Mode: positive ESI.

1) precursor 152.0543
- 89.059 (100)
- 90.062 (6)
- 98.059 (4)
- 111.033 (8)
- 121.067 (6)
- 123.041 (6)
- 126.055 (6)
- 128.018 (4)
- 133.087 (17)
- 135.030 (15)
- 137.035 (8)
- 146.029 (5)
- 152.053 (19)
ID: The ion is C4H10NO5+. A better scan would help confirm this. Retention 0.5 min.

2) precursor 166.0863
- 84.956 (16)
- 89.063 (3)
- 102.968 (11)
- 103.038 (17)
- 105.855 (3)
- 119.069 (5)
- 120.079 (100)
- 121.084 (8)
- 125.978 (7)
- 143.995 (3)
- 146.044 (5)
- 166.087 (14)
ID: Ion C9H12NO2+, likely [M+H]+ of C9H11NO2; structure open. A better scan would help confirm this. Retention 0.5 min.
Possible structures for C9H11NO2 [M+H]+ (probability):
- Phenylalanine, NC(Cc1ccccc1)C(=O)O, p=0.21
- not listed, p=0.79
Fragment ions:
- m/z 120.079 C8H10N+ loss of CH2O2
- m/z 166.087 C9H12NO2+ precursor

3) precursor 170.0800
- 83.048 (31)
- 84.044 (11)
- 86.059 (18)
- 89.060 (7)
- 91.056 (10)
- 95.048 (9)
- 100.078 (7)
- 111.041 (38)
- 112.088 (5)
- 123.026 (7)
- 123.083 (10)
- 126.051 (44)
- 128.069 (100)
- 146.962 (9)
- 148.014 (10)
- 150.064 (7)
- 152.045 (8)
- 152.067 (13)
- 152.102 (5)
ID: Mass differences fit C2H2O to 128.069. Small ions: 89.060 C4H9O2+, 86.059 C4H8NO+, 84.044 C4H6NO+. Formula: undetermined. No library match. Retention 0.6 min.

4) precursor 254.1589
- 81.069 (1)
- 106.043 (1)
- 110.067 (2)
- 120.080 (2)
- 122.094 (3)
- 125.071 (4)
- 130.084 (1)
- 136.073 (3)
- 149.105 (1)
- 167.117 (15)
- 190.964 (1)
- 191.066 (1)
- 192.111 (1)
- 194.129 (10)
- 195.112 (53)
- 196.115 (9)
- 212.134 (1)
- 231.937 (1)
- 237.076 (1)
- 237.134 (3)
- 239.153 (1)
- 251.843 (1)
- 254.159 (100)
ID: [M+H]+ of C11H19N5O2; a weak lead is Verpacamide A, NC(N)=NCCCC1NC(=O)C2CCCN2C1=O or something close to it. Retention 0.6 min.
Possible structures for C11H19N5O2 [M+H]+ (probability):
- Verpacamide A, NC(N)=NCCCC1NC(=O)C2CCCN2C1=O, p=0.56
- not listed, p=0.44
Fragment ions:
- m/z 125.071 C6H9N2O+
- m/z 167.117 C9H15N2O+ loss of C2H5N3O
- m/z 194.129 C10H16N3O+ loss of CH4N2O
- m/z 195.112 C10H15N2O2+ loss of CH5N3
- m/z 237.134 C11H17N4O2+ loss of NH3
- m/z 254.159 C11H20N5O2+ precursor

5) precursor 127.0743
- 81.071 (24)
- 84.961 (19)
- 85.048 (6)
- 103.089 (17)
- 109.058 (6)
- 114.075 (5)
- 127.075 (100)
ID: Ion formula probably C7H11O2+. A better scan would help confirm this. Retention 0.6 min.

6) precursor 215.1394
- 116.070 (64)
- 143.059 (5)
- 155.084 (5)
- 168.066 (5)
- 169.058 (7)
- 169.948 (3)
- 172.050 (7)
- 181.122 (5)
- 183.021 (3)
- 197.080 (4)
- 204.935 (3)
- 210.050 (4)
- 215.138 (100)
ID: Ion C10H19N2O3+, likely [M+H]+ of C10H18N2O3; structure open. A better scan would help confirm this. Retention 0.8 min.
Fragment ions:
- m/z 116.070 C5H10NO2+ loss of C5H9NO
- m/z 215.138 C10H19N2O3+ precursor

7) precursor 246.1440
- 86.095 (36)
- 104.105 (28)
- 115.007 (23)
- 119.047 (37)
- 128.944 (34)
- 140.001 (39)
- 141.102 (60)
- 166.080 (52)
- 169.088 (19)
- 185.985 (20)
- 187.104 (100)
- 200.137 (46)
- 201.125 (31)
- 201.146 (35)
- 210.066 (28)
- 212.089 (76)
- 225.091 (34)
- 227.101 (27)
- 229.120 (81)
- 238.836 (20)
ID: The ion is C10H20N3O4+. A better scan would help confirm this. Retention 0.8 min.

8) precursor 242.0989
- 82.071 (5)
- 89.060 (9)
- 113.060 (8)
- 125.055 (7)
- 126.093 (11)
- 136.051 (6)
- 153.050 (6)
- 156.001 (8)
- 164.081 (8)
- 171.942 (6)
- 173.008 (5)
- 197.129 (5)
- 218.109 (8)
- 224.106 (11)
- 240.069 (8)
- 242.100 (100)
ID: The ion is C9H17NNaO5+. This ion alone may not settle the call. Retention 0.8 min.

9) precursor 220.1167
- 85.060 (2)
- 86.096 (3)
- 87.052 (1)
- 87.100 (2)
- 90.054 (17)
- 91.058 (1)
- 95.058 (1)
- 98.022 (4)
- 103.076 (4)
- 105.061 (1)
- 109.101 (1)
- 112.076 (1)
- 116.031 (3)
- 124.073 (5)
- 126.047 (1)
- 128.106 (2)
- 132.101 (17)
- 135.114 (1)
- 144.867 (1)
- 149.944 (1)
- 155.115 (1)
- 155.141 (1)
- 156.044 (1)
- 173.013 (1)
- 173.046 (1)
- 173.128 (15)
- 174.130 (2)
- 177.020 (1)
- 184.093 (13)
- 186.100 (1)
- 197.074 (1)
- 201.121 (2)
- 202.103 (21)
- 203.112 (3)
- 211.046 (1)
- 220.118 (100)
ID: The ion is C9H18NO5+. Retention 0.8 min.

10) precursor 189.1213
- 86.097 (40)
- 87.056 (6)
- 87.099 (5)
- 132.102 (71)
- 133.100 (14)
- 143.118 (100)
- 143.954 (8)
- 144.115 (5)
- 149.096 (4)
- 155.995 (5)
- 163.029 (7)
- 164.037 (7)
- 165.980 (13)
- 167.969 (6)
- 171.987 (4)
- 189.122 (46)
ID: Ion C8H17N2O3+, likely [M+H]+ of C8H16N2O3; structure open. Retention 0.9 min.
Possible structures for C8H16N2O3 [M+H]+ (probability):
- Gly-Ile, CCC(C)C(NC(=O)CN)C(=O)O, p=0.13
- Gly-Leu, CC(C)CC(NC(=O)CN)C(=O)O, p=0.07
- not listed, p=0.80
Fragment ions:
- m/z 86.097 C5H12N+
- m/z 87.056 C3H7N2O+
- m/z 132.102 C6H14NO2+ loss of C2H3NO
- m/z 143.118 C7H15N2O+ loss of CH2O2
- m/z 189.122 C8H17N2O3+ precursor

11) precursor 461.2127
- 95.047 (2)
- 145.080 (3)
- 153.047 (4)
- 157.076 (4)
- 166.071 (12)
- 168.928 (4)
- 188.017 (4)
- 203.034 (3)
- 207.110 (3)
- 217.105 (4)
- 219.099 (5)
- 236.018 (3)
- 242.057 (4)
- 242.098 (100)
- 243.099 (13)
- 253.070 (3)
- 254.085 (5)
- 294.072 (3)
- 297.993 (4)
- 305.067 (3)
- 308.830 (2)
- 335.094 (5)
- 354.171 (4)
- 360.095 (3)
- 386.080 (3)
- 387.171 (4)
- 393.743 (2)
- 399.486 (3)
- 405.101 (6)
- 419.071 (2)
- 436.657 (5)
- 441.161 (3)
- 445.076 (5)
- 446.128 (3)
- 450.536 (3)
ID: Formula: undetermined. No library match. Retention 0.9 min.

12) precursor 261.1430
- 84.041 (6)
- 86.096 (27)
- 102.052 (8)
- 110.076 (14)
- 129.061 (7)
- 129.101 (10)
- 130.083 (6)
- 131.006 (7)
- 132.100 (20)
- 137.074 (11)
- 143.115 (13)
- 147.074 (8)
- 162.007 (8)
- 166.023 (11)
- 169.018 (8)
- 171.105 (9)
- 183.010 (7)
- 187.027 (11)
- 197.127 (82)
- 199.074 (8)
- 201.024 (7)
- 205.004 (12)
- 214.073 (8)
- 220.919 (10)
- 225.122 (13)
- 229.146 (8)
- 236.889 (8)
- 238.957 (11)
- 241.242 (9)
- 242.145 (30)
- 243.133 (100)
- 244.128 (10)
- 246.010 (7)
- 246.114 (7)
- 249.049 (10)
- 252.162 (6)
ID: Ion C11H21N2O5+, likely [M+H]+ of C11H20N2O5; structure open. Retention 1.0 min.
Fragment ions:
- m/z 86.096 C5H12N+
- m/z 129.101 C6H13N2O+
- m/z 132.100 C6H14NO2+
- m/z 197.127 C10H17N2O2+ loss of CH2O2 + H2O
- m/z 225.122 C11H17N2O3+ loss of 2 H2O
- m/z 243.133 C11H19N2O4+ loss of H2O

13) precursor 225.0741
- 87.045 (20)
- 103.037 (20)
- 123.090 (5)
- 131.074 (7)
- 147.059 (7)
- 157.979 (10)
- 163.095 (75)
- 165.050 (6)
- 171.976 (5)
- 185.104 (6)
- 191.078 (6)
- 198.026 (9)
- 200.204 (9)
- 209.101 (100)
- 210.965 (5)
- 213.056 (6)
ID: Small ions: 103.037 C4H7O3+, 87.045 C4H7O2+. Formula: undetermined. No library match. Retention 1.0 min.

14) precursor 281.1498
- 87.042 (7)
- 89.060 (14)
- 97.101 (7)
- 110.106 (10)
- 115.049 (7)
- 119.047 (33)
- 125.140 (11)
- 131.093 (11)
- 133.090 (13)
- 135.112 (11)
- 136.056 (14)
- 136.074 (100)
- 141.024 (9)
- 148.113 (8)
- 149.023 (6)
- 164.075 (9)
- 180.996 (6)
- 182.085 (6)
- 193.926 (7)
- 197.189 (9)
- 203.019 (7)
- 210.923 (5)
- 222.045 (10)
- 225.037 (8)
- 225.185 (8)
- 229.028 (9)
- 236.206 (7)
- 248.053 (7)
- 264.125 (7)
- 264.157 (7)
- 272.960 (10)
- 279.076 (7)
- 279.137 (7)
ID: Ion C14H21N2O4+, likely [M+H]+ of C14H20N2O4; structure open. Retention 1.2 min.
Fragment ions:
- m/z 97.101 C7H13+
- m/z 115.049 C4H7N2O2+
- m/z 135.112 C5H15N2O2+
- m/z 136.074 C8H10NO+
- m/z 149.023 C8H5O3+

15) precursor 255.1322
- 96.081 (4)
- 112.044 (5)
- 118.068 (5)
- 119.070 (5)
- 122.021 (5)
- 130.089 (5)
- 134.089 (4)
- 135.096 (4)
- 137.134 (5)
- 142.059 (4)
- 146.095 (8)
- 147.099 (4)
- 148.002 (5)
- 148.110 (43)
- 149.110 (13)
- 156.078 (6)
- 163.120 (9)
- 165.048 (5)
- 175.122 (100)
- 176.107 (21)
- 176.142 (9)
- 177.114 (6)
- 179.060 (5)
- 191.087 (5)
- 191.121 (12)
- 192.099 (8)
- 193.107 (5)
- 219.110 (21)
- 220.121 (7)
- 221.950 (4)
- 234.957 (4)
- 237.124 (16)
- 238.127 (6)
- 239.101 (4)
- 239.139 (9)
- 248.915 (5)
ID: [M+H]+ of C12H18N2O4; best candidate, uncertain: pyrraline, NC(CCCCn1c(C=O)ccc1CO)C(=O)O. Retention 1.2 min.
Possible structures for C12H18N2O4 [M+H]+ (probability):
- pyrraline, NC(CCCCn1c(C=O)ccc1CO)C(=O)O, p=0.60
- not listed, p=0.40
Fragment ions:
- m/z 119.070 C5H11O3+
- m/z 146.095 C10H12N+
- m/z 148.110 C10H14N+
- m/z 175.122 C11H15N2+ loss of CH4O4
- m/z 176.107 C11H14NO+ loss of CH5NO3
- m/z 192.099 C11H14NO2+ loss of CH5NO2
- m/z 219.110 C12H15N2O2+ loss of 2 H2O
- m/z 237.124 C12H17N2O3+ loss of H2O
- m/z 239.101 C11H15N2O4+ loss of CH4

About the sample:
Organism: Homo sapiens
MS platform: maXis impact HD
Sample: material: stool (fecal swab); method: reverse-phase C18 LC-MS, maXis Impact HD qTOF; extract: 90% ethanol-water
Title: American Gut Phase 1 - Metabolomics
